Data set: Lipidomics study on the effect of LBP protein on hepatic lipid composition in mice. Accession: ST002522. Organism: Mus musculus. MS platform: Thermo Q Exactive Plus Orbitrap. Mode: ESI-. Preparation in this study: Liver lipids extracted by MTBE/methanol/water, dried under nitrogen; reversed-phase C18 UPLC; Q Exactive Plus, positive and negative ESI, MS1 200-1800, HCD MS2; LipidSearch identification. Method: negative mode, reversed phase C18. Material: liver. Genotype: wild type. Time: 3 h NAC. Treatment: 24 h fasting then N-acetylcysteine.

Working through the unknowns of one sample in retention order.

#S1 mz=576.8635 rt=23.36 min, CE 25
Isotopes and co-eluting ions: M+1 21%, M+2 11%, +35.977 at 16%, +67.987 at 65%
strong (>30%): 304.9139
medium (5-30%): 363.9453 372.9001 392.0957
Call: Reads as inorganic or metal-containing ion. Confidence 0.65.

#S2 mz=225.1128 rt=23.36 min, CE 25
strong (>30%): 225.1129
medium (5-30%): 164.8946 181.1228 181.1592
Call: Tentative composition C12H17O4-. The spectrum may be mixed.

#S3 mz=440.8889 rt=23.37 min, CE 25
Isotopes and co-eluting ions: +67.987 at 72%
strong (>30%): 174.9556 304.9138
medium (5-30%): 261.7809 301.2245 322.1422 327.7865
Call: Reads as inorganic or metal-containing ion. This scan alone may not settle the call. Confidence 0.78.
